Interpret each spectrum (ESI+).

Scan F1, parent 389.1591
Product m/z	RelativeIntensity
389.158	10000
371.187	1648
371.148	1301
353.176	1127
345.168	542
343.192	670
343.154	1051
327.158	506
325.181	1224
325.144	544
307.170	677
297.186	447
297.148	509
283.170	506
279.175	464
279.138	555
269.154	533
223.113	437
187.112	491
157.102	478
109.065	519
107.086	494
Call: Best ion formula, uncertain: C19H26NaO7+. tR 6.7 min.

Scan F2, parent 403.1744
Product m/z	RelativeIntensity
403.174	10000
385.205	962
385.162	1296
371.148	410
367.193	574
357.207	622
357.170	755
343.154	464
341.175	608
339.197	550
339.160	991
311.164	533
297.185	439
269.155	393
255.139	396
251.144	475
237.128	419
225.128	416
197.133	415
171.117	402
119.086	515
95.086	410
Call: Best ion formula, uncertain: C22H27O7+. This scan alone may not settle the call. tR 7.0 min.
Peaks:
95.086 = C7H11+
119.086 = C9H11+
171.117 = C13H15+
197.133 = C15H17+
225.128 = C16H17O+
237.128 = C17H17O+
255.139 = C17H19O2+
269.155 = C18H21O2+
297.185 = C20H25O2+
311.164 = C20H23O3+
339.160 = C21H23O4+
341.175 = C21H25O4+
343.154 = C20H23O5+
357.170 = C21H25O5+
371.148 = C21H23O6+
403.174 = C22H27O7+ (precursor)

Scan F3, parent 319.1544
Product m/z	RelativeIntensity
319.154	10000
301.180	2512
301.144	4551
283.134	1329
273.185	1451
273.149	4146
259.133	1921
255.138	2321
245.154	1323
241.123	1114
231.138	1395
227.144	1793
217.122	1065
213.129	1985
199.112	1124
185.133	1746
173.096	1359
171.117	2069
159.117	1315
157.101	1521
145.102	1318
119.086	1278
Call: Likely formula C18H22O5 ([M+H]+, ion C18H23O5+). tR 6.8 min.
Peaks:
119.086 = C9H11+
145.102 = C11H13+
157.101 = C12H13+
159.117 = C12H15+
171.117 = C13H15+
173.096 = C12H13O+
185.133 = C14H17+
199.112 = C14H15O+
213.129 = C15H17O+
217.122 = C14H17O2+
227.144 = C16H19O+
231.138 = C15H19O2+
241.123 = C16H17O2+
245.154 = C16H21O2+
255.138 = C17H19O2+
259.133 = C16H19O3+
273.149 = C17H21O3+
283.134 = C18H19O3+
301.144 = C18H21O4+
319.154 = C18H23O5+ (precursor)

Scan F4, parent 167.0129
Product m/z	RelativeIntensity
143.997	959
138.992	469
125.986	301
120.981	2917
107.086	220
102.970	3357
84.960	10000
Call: Likely inorganic or metal-containing ion. tR 6.6 min.

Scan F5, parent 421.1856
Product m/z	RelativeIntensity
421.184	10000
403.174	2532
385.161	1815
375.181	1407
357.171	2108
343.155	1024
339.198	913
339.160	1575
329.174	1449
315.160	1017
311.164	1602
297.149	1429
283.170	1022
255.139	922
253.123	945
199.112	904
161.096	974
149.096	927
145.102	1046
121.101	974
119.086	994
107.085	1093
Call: Likely formula C22H28O8 ([M+H]+, ion C22H29O8+). tR 6.7 min.
Peaks:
107.085 = C8H11+
119.086 = C9H11+
121.101 = C9H13+
145.102 = C11H13+
149.096 = C10H13O+
161.096 = C11H13O+
199.112 = C14H15O+
253.123 = C17H17O2+
255.139 = C17H19O2+
283.170 = C19H23O2+
297.149 = C19H21O3+
311.164 = C20H23O3+
315.160 = C19H23O4+
329.174 = C20H25O4+
339.160 = C21H23O4+
343.155 = C20H23O5+
357.171 = C21H25O5+
375.181 = C21H27O6+
421.184 = C22H29O8+ (precursor)
Chance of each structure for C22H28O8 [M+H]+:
0.10 CC1CC12C(=O)C1=C(C(=O)C2O)C2(C)CCCC(C)(CC(=O)O)C2C(O)C1OC=O
0.90 none of these

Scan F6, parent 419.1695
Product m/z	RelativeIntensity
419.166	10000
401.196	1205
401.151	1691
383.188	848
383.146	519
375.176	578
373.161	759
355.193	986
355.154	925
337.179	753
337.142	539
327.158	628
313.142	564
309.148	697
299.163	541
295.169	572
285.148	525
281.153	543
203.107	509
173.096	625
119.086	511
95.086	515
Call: Precursor loses CH2O2 + H2O to 355.154. Low-mass fragments fit 119.086 C9H11+, 95.086 C7H11+. tR 6.6 min.

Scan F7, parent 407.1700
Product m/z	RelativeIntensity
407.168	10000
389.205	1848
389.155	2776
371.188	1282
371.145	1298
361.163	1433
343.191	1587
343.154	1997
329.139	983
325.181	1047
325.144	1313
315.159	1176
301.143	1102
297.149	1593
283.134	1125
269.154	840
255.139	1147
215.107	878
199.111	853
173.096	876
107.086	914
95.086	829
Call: Likely formula C21H26O8 ([M+H]+, ion C21H27O8+). tR 6.5 min.
Peaks:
95.086 = C7H11+
107.086 = C8H11+
173.096 = C12H13O+
199.111 = C14H15O+
215.107 = C14H15O2+
255.139 = C17H19O2+
269.154 = C18H21O2+
283.134 = C18H19O3+
297.149 = C19H21O3+
301.143 = C18H21O4+
315.159 = C19H23O4+
325.144 = C20H21O4+
329.139 = C19H21O5+
343.154 = C20H23O5+
407.168 = C21H27O8+ (precursor)

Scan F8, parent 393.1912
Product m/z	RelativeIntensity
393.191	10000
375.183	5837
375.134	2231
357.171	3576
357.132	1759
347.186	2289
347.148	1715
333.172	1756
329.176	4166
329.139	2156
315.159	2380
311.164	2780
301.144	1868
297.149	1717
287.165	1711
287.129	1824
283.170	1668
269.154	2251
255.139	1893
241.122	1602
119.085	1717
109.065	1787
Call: Likely formula C21H28O7 ([M+H]+, ion C21H29O7+). Class: Prenol lipids. tR 6.7 min.
Peaks:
109.065 = C7H9O+
119.085 = C9H11+
241.122 = C16H17O2+
255.139 = C17H19O2+
269.154 = C18H21O2+
283.170 = C19H23O2+
287.129 = C17H19O4+
287.165 = C18H23O3+
297.149 = C19H21O3+
301.144 = C18H21O4+
311.164 = C20H23O3+
315.159 = C19H23O4+
329.139 = C19H21O5+
329.176 = C20H25O4+
347.148 = C19H23O6+
347.186 = C20H27O5+
357.171 = C21H25O5+
393.191 = C21H29O7+ (precursor)

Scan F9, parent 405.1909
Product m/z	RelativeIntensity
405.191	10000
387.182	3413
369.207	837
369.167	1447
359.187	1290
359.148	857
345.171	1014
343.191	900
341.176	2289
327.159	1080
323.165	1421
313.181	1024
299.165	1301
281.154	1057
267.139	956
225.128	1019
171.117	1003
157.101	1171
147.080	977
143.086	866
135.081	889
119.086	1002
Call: Likely formula C22H28O7 ([M+H]+, ion C22H29O7+). tR 7.0 min.
Peaks:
119.086 = C9H11+
135.081 = C9H11O+
143.086 = C11H11+
147.080 = C10H11O+
157.101 = C12H13+
171.117 = C13H15+
225.128 = C16H17O+
281.154 = C19H21O2+
299.165 = C19H23O3+
313.181 = C20H25O3+
323.165 = C21H23O3+
327.159 = C20H23O4+
341.176 = C21H25O4+
343.191 = C21H27O4+
345.171 = C20H25O5+
359.187 = C21H27O5+
405.191 = C22H29O7+ (precursor)

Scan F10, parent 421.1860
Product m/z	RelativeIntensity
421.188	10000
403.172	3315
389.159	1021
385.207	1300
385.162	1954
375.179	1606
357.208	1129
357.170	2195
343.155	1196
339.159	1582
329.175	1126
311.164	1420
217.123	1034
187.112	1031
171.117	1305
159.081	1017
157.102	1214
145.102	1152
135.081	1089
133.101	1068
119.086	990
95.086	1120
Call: Likely formula C22H28O8 ([M+H]+, ion C22H29O8+). tR 6.9 min.
Peaks:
95.086 = C7H11+
119.086 = C9H11+
133.101 = C10H13+
135.081 = C9H11O+
145.102 = C11H13+
157.102 = C12H13+
159.081 = C11H11O+
171.117 = C13H15+
187.112 = C13H15O+
217.123 = C14H17O2+
311.164 = C20H23O3+
329.175 = C20H25O4+
339.159 = C21H23O4+
343.155 = C20H23O5+
357.170 = C21H25O5+
389.159 = C21H25O7+
421.188 = C22H29O8+ (precursor)
Chance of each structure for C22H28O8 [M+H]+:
0.10 CC1CC12C(=O)C1=C(C(=O)C2O)C2(C)CCCC(C)(CC(=O)O)C2C(O)C1OC=O
0.90 none of these

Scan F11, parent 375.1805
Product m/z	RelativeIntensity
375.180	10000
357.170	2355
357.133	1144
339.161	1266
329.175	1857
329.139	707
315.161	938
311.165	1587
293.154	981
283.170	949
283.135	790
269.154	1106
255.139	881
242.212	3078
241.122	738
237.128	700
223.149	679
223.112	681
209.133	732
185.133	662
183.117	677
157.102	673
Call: Best ion formula, uncertain: C21H27O6+. tR 6.7 min.
Peaks:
157.102 = C12H13+
183.117 = C14H15+
185.133 = C14H17+
209.133 = C16H17+
223.112 = C16H15O+
223.149 = C17H19+
237.128 = C17H17O+
241.122 = C16H17O2+
255.139 = C17H19O2+
269.154 = C18H21O2+
283.170 = C19H23O2+
293.154 = C20H21O2+
311.165 = C20H23O3+
329.139 = C19H21O5+
329.175 = C20H25O4+
357.170 = C21H25O5+
375.180 = C21H27O6+ (precursor)

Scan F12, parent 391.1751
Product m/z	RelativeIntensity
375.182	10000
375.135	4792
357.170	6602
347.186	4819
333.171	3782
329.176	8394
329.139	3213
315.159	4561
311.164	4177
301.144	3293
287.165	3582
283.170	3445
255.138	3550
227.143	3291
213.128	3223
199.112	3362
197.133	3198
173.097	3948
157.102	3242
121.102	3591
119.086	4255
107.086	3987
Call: Ion formula C21H27O7+; adduct and structure open. tR 7.0 min.
Peaks:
107.086 = C8H11+
119.086 = C9H11+
121.102 = C9H13+
157.102 = C12H13+
173.097 = C12H13O+
197.133 = C15H17+
199.112 = C14H15O+
213.128 = C15H17O+
227.143 = C16H19O+
255.138 = C17H19O2+
283.170 = C19H23O2+
287.165 = C18H23O3+
301.144 = C18H21O4+
311.164 = C20H23O3+
315.159 = C19H23O4+
329.139 = C19H21O5+
329.176 = C20H25O4+
333.171 = C19H25O5+
347.186 = C20H27O5+

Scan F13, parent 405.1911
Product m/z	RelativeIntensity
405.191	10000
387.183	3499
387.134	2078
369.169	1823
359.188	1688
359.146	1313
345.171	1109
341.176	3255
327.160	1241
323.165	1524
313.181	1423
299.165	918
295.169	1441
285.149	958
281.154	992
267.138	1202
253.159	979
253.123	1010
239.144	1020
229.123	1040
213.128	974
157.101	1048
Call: Likely formula C22H28O7 ([M+H]+, ion C22H29O7+). tR 6.7 min.
Peaks:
157.101 = C12H13+
213.128 = C15H17O+
229.123 = C15H17O2+
239.144 = C17H19O+
253.123 = C17H17O2+
253.159 = C18H21O+
267.138 = C18H19O2+
281.154 = C19H21O2+
285.149 = C18H21O3+
295.169 = C20H23O2+
299.165 = C19H23O3+
313.181 = C20H25O3+
323.165 = C21H23O3+
327.160 = C20H23O4+
341.176 = C21H25O4+
345.171 = C20H25O5+
405.191 = C22H29O7+ (precursor)

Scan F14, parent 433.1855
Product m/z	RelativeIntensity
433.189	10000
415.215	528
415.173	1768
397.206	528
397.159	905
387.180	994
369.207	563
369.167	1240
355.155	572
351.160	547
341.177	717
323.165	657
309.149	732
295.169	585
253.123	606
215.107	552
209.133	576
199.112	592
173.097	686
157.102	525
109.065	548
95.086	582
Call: Precursor loses CH2O2 to 387.180, C6H12O6 to 253.123. Low-mass fragments fit 109.065 C7H9O+, 95.086 C7H11+. tR 6.6 min.

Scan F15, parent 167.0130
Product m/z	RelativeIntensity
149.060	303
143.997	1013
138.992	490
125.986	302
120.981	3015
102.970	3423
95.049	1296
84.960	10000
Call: Likely inorganic or metal-containing ion. tR 6.9 min.

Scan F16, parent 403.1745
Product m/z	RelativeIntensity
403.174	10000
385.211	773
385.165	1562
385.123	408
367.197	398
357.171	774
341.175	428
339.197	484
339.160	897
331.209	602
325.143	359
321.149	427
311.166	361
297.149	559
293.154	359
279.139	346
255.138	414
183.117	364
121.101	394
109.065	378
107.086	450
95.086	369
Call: Ion formula C22H27O7+; adduct and structure open. This scan alone may not settle the call. tR 6.6 min.
Peaks:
95.086 = C7H11+
107.086 = C8H11+
109.065 = C7H9O+
121.101 = C9H13+
183.117 = C14H15+
255.138 = C17H19O2+
279.139 = C19H19O2+
293.154 = C20H21O2+
297.149 = C19H21O3+
321.149 = C21H21O3+
325.143 = C20H21O4+
339.160 = C21H23O4+
341.175 = C21H25O4+
357.171 = C21H25O5+
385.165 = C22H25O6+
403.174 = C22H27O7+ (precursor)

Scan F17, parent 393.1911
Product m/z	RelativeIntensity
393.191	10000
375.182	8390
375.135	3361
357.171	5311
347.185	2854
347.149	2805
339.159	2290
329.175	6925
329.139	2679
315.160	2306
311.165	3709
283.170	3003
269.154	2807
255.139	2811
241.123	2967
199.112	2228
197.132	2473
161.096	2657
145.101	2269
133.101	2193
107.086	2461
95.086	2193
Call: Likely formula C21H28O7 ([M+H]+, ion C21H29O7+). Class: Prenol lipids. tR 6.8 min.
Peaks:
95.086 = C7H11+
107.086 = C8H11+
133.101 = C10H13+
145.101 = C11H13+
161.096 = C11H13O+
197.132 = C15H17+
199.112 = C14H15O+
241.123 = C16H17O2+
255.139 = C17H19O2+
269.154 = C18H21O2+
283.170 = C19H23O2+
311.165 = C20H23O3+
315.160 = C19H23O4+
329.139 = C19H21O5+
329.175 = C20H25O4+
339.159 = C21H23O4+
347.149 = C19H23O6+
347.185 = C20H27O5+
357.171 = C21H25O5+
393.191 = C21H29O7+ (precursor)

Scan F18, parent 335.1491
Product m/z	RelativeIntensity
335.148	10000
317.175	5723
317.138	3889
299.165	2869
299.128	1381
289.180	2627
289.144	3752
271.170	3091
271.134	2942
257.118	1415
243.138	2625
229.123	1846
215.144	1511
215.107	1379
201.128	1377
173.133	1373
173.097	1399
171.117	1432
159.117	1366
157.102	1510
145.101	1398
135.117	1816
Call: Ion formula C18H23O6+; adduct and structure open. tR 6.6 min.
Peaks:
135.117 = C10H15+
145.101 = C11H13+
157.102 = C12H13+
159.117 = C12H15+
171.117 = C13H15+
173.097 = C12H13O+
173.133 = C13H17+
201.128 = C14H17O+
215.107 = C14H15O2+
215.144 = C15H19O+
229.123 = C15H17O2+
243.138 = C16H19O2+
257.118 = C16H17O3+
271.134 = C17H19O3+
289.144 = C17H21O4+
299.128 = C18H19O4+
317.138 = C18H21O5+
335.148 = C18H23O6+ (precursor)

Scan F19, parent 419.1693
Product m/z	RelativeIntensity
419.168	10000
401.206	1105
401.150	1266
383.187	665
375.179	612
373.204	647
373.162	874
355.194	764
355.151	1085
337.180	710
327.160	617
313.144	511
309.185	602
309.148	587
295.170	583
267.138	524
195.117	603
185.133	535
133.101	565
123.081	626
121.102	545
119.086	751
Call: Best ion formula, uncertain: C22H27O8+. This scan alone may not settle the call. tR 6.7 min.
Peaks:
119.086 = C9H11+
121.102 = C9H13+
123.081 = C8H11O+
133.101 = C10H13+
185.133 = C14H17+
195.117 = C15H15+
267.138 = C18H19O2+
295.170 = C20H23O2+
309.148 = C20H21O3+
313.144 = C19H21O4+
327.160 = C20H23O4+
375.179 = C21H27O6+
419.168 = C22H27O8+ (precursor)

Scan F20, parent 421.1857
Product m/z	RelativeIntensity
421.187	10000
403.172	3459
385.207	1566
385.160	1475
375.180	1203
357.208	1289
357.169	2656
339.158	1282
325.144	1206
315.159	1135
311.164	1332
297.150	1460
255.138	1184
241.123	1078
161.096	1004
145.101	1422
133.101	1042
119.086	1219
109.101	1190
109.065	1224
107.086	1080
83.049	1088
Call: Likely formula C22H28O8 ([M+H]+, ion C22H29O8+). tR 7.0 min.
Peaks:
83.049 = C5H7O+
107.086 = C8H11+
109.065 = C7H9O+
109.101 = C8H13+
119.086 = C9H11+
133.101 = C10H13+
145.101 = C11H13+
161.096 = C11H13O+
241.123 = C16H17O2+
255.138 = C17H19O2+
297.150 = C19H21O3+
311.164 = C20H23O3+
315.159 = C19H23O4+
325.144 = C20H21O4+
339.158 = C21H23O4+
357.169 = C21H25O5+
375.180 = C21H27O6+
421.187 = C22H29O8+ (precursor)
Chance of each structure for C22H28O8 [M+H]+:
0.08 CC(=O)OC1C(=O)OC2CC3C(C)=CC(=O)C(O)C3(C)C3C4OCC23C1C(C)C4O (in silico)
0.03 COC1=CC(C)C2CC3OC(O)CC4C(C)=C(OC)C(=O)C(C2(C(=O)O)C1=O)C34C (in silico)
0.89 none of these

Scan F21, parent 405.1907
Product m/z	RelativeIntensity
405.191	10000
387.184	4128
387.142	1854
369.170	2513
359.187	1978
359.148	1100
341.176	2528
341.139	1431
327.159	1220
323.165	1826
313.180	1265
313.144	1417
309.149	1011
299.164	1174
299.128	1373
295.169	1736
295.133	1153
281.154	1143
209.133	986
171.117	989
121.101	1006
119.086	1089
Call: Likely formula C22H28O7 ([M+H]+, ion C22H29O7+). tR 6.6 min.
Peaks:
119.086 = C9H11+
121.101 = C9H13+
171.117 = C13H15+
209.133 = C16H17+
281.154 = C19H21O2+
295.133 = C19H19O3+
295.169 = C20H23O2+
299.128 = C18H19O4+
299.164 = C19H23O3+
309.149 = C20H21O3+
313.144 = C19H21O4+
313.180 = C20H25O3+
323.165 = C21H23O3+
327.159 = C20H23O4+
341.139 = C20H21O5+
341.176 = C21H25O4+
359.148 = C20H23O6+
359.187 = C21H27O5+
369.170 = C22H25O5+
405.191 = C22H29O7+ (precursor)

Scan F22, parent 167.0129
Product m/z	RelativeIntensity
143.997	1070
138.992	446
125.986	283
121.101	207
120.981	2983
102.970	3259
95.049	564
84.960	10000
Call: Likely inorganic or metal-containing ion. tR 7.0 min.

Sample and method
Source given for the study: environmental samples
Acquired on: Q Exactive
Preparation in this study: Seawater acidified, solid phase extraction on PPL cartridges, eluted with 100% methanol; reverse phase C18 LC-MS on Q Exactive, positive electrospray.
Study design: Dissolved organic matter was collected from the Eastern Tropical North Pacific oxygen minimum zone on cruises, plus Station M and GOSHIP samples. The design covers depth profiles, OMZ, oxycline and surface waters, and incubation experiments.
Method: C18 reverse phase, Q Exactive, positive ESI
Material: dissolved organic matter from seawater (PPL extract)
Extract: solid phase extraction (PPL), methanol
Title: Lab ETNP 2017 and 2018
